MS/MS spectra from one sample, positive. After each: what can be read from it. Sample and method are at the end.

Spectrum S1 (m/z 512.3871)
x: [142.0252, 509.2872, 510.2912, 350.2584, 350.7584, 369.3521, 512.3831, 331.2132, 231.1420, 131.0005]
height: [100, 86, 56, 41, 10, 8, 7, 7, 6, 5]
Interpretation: Tentative composition C29H55NO4P+. This scan alone may not settle the call. Some main peaks are unassigned, so the spectrum may be mixed. Elutes at 575 s.

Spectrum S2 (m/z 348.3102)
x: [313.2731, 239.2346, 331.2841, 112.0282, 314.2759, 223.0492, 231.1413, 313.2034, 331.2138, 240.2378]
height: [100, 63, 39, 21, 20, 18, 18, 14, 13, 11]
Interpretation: Tentatively the lipid MG 16:0 (C19H38O4, [M+NH4]+). Elutes at 570 s.
Peaks: 331.2841 = C19H39O4+ (loss of NH3); 313.2731 = C19H37O3+ (loss of H2O + NH3); 239.2346 = C16H31O+

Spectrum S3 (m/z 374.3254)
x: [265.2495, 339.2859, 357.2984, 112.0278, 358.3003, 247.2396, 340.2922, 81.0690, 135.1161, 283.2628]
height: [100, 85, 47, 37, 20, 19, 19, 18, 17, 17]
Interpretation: Probably MG 18:1, C21H40O4, as [M+NH4]+. Elutes at 585 s.
Peaks: 357.2984 = C21H41O4+ (loss of NH3); 339.2859 = C21H39O3+ (loss of H2O + NH3); 283.2628 = C18H35O2+ (loss of C3H9NO2); 265.2495 = C18H33O+; 247.2396 = C18H31+; 135.1161 = C10H15+; 81.0690 = C6H9+

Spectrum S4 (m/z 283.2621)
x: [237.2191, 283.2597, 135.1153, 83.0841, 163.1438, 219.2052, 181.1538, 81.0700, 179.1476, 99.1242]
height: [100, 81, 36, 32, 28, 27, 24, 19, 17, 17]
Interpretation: Probably FA 16:1 ethyl ester, C18H34O2, as [M+H]+. Elutes at 561 s.

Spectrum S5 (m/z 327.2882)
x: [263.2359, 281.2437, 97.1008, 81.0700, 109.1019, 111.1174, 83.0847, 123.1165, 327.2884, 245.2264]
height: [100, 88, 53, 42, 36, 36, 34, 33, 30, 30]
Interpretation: The ion is C20H39O3+. This scan alone may not settle the call. Elutes at 578 s.
Peaks: 327.2884 = precursor; 281.2437 = C18H33O2+ (loss of C2H6O); 263.2359 = C18H31O+ (loss of C2H8O2); 245.2264 = C18H29+ (loss of C2H10O3); 123.1165 = C9H15+; 111.1174 = C8H15+; 109.1019 = C8H13+; 97.1008 = C7H13+; 83.0847 = C6H11+; 81.0700 = C6H9+

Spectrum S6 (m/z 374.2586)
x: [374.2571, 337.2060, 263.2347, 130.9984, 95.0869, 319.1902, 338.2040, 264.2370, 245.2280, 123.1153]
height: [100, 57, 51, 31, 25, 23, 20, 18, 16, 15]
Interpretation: No annotation. Elutes at 559 s.

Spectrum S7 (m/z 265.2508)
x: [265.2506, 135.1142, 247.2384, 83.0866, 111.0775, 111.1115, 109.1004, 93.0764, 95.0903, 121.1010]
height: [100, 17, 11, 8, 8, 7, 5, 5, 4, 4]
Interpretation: The ion is C18H33O+. May be an in-source fragment. Elutes at 583 s.

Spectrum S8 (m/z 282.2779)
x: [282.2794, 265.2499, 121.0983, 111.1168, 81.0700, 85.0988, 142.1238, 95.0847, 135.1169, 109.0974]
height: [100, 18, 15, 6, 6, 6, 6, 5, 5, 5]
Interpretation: The ion is C18H36NO+. Elutes at 581 s.

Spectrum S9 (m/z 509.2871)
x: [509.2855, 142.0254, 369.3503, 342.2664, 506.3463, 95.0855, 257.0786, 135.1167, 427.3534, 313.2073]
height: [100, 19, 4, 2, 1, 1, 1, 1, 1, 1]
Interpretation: Tentative composition C29H42NaO6+. This scan alone may not settle the call. Elutes at 578 s.
Peaks: 509.2855 = precursor; 135.1167 = C10H15+; 95.0855 = C7H11+

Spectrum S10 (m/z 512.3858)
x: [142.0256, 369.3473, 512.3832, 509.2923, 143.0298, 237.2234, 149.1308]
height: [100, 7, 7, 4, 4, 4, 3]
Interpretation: C29H55NO4P+; most likely C29H54NO4P as [M+H]+. No structure assigned. Class: Steroids and steroid derivatives. Elutes at 574 s.
Peaks: 512.3832 = precursor; 369.3473 = C27H45+; 142.0256 = C2H9NO4P+
Ranked candidates for C29H54NO4P [M+H]+: CC(C)CCCC(C)C1CCC2C3CCC4CC(OP(=O)(O)OCCN)CCC4(C)C3CCC12C (in silico): 0.16; none of these: 0.84

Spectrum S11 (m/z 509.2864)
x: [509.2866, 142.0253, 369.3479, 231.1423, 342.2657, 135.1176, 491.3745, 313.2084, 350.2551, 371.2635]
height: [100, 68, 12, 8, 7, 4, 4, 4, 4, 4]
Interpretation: Tentative composition C29H42NaO6+. This scan alone may not settle the call. Elutes at 579 s.
Peaks: 509.2866 = precursor; 135.1176 = C10H15+

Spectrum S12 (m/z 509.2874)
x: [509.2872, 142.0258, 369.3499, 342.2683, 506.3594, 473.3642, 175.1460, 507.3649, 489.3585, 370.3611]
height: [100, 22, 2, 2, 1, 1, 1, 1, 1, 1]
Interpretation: Tentative composition C29H42NaO6+. This scan alone may not settle the call. Elutes at 576 s.

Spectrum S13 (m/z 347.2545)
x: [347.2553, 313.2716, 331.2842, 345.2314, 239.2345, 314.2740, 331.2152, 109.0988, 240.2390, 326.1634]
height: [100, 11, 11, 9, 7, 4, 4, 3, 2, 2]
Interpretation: Tentative composition C22H35O3+. This ion alone may not settle the call. Elutes at 574 s.

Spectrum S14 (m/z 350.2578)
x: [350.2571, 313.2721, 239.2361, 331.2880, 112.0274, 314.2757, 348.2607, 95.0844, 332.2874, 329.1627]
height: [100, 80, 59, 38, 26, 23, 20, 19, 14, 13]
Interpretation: No annotation. Elutes at 571 s.

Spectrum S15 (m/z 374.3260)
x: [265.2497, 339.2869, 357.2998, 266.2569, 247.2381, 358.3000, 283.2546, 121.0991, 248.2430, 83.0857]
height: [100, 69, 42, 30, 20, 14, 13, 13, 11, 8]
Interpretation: Probably MG 18:1, C21H40O4, as [M+NH4]+. Elutes at 584 s.
Peaks: 357.2998 = C21H41O4+ (loss of NH3); 339.2869 = C21H39O3+ (loss of H2O + NH3); 265.2497 = C18H33O+; 121.0991 = C9H13+; 83.0857 = C6H11+

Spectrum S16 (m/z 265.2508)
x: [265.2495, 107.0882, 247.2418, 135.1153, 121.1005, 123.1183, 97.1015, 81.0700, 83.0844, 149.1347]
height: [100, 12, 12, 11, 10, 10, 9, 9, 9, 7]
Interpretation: The ion is C18H33O+. May be an in-source fragment. Elutes at 582 s.

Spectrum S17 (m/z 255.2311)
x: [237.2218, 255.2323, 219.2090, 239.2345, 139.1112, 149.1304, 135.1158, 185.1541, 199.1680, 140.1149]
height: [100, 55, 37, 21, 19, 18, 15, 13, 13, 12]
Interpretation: The ion is C16H31O2+. Elutes at 574 s.
Peaks: 255.2323 = precursor; 237.2218 = C16H29O+ (loss of H2O); 219.2090 = C16H27+ (loss of 2 H2O); 199.1680 = C12H23O2+ (loss of C4H8); 185.1541 = C11H21O2+ (loss of C5H10); 139.1112 = C9H15O+; 135.1158 = C10H15+

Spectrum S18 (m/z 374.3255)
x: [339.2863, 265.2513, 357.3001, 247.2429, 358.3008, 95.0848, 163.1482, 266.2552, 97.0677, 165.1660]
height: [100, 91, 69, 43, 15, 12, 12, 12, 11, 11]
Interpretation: Probably MG 18:1, C21H40O4, as [M+NH4]+. Elutes at 583 s.
Peaks: 357.3001 = C21H41O4+ (loss of NH3); 339.2863 = C21H39O3+ (loss of H2O + NH3); 265.2513 = C18H33O+; 247.2429 = C18H31+; 163.1482 = C12H19+; 95.0848 = C7H11+

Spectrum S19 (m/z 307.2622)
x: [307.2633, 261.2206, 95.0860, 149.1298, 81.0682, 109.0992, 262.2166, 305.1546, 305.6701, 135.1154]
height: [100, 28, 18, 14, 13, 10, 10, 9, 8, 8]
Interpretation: The ion is C20H35O2+. Elutes at 567 s.

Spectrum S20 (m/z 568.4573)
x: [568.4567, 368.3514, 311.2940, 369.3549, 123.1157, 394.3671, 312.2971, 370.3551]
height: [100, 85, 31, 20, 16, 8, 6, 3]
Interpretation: C33H62NO6+; most likely C33H61NO6 as [M+H]+. No structure assigned. Elutes at 574 s.
Peaks: 568.4567 = precursor; 394.3671 = C25H48NO2+; 368.3514 = C23H46NO2+; 311.2940 = C20H39O2+; 123.1157 = C9H15+
Ranked candidates for C33H61NO6 [M+H]+: CCCCCCCCCCCCCCCCCC(=O)OCCN1C(C)(C)CC(OC(=O)CCC(=O)O)CC1(C)C (in silico): 0.22; none of these: 0.78

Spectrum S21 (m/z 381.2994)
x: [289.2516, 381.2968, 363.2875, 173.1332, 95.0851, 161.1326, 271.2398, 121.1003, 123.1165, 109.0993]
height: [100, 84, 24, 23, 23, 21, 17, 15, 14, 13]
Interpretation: Tentatively the lipid MG 20:3 (C23H40O4, [M+H]+). Elutes at 565 s.
Peaks: 381.2968 = precursor; 363.2875 = C23H39O3+ (loss of H2O); 289.2516 = C20H33O+ (loss of C3H8O3); 271.2398 = C20H31+; 173.1332 = C13H17+; 161.1326 = C12H17+; 123.1165 = C9H15+; 121.1003 = C9H13+; 109.0993 = C8H13+; 95.0851 = C7H11+

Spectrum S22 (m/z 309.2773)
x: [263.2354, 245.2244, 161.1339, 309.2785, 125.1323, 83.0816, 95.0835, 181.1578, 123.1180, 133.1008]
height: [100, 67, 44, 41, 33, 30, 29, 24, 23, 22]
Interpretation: Probably FA 18:2 ethyl ester, C20H36O2, as [M+H]+. Elutes at 585 s.
Peaks: 309.2785 = precursor; 263.2354 = C18H31O+ (loss of C2H6O); 245.2244 = C18H29+ (loss of C2H8O2); 181.1578 = C12H21O+; 133.1008 = C10H13+; 125.1323 = C9H17+

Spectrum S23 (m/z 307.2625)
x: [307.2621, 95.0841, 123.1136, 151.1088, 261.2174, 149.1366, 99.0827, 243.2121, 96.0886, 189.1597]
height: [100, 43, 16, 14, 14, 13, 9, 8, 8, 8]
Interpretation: Tentatively the lipid FA 18:3 ethyl ester (C20H34O2, [M+H]+). Elutes at 564 s.

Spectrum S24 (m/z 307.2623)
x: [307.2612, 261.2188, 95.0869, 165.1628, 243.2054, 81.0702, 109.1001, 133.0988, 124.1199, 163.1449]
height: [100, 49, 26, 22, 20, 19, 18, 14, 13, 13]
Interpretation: Tentatively the lipid FA 18:3 ethyl ester (C20H34O2, [M+H]+). Elutes at 575 s.

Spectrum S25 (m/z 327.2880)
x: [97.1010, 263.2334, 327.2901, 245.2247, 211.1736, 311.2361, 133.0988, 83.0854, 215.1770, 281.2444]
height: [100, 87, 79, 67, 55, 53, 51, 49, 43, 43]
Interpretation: The ion is C20H39O3+. Elutes at 580 s.

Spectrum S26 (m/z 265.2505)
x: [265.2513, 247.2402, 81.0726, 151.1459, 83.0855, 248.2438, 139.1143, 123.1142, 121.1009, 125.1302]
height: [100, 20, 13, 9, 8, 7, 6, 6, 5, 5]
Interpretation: The ion is C18H33O+. May be an in-source fragment. Elutes at 584 s.

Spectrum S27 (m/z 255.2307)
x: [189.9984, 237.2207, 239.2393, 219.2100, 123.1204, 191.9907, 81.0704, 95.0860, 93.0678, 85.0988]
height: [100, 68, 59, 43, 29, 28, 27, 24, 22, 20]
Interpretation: The ion is C16H31O2+. Some main peaks are unassigned, so the spectrum may be mixed. Elutes at 571 s.

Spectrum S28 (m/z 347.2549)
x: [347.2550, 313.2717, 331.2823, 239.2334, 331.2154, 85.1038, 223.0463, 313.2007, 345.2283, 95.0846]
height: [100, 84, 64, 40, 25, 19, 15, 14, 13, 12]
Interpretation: Tentative composition C22H35O3+. This ion alone may not settle the call. Some main peaks are unassigned, so the spectrum may be mixed. Elutes at 575 s.

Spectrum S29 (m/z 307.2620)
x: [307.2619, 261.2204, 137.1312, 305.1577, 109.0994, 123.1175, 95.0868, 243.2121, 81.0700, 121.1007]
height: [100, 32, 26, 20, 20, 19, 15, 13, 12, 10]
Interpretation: Tentatively the lipid FA 18:3 ethyl ester (C20H34O2, [M+H]+). Elutes at 565 s.
Peaks: 307.2619 = precursor; 261.2204 = C18H29O+ (loss of C2H6O); 243.2121 = C18H27+ (loss of C2H8O2); 137.1312 = C10H17+; 123.1175 = C9H15+; 121.1007 = C9H13+; 109.0994 = C8H13+; 81.0700 = C6H9+

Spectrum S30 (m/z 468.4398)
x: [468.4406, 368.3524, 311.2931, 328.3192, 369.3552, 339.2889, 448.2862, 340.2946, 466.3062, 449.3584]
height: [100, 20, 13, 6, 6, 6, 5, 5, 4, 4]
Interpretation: Tentative composition C29H58NO3+. Elutes at 565 s.
Peaks: 468.4406 = precursor; 368.3524 = C23H46NO2+; 339.2889 = C21H39O3+; 328.3192 = C20H42NO2+; 311.2931 = C20H39O2+
Ranked candidates for C29H57NO3 [M+H]+: CCCCCCCCCCCCCCCCCC(=O)OCCN1C(C)(C)CC(O)CC1(C)C: 0.10; CCCCCCCCCCCCCCCCCCOC(=O)CN1C(C)(C)CC(O)CC1(C)C: 0.03; none of these: 0.87

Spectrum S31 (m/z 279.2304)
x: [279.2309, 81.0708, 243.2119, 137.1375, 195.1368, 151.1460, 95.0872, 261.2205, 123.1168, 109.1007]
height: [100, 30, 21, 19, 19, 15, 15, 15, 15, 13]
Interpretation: The ion is C18H31O2+. Elutes at 560 s.

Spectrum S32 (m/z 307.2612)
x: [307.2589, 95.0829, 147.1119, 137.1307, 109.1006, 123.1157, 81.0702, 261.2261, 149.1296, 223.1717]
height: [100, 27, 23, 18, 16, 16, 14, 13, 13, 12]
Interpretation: The ion is C20H35O2+. Elutes at 571 s.

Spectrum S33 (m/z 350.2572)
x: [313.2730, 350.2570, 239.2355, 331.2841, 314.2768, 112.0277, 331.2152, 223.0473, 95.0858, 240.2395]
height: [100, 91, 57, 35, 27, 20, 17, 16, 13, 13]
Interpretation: Fragments with one fitting formula: 95.0858 C7H11+. Elutes at 568 s.

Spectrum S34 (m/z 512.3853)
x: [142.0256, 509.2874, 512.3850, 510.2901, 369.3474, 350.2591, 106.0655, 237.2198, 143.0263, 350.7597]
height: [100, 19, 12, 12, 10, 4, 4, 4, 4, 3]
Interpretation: C29H55NO4P+; most likely C29H54NO4P as [M+H]+. No structure assigned. Class: Steroids and steroid derivatives. This scan alone may not settle the call. Elutes at 575 s.
Peaks: 512.3850 = precursor; 369.3474 = C27H45+; 142.0256 = C2H9NO4P+; 106.0655 = C7H8N+
Ranked candidates for C29H54NO4P [M+H]+: CC(C)CCCC(C)C1CCC2C3CCC4CC(OP(=O)(O)OCCN)CCC4(C)C3CCC12C (in silico): 0.12; none of these: 0.88

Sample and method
Organism or sample type: Mus musculus
Mass spectrometer: maXis
Preparation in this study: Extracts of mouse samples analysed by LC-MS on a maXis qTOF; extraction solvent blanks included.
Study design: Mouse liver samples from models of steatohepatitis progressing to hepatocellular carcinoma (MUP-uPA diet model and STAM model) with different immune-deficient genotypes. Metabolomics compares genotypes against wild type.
Run details: model: MUP-uPA; genotype: wild type
Data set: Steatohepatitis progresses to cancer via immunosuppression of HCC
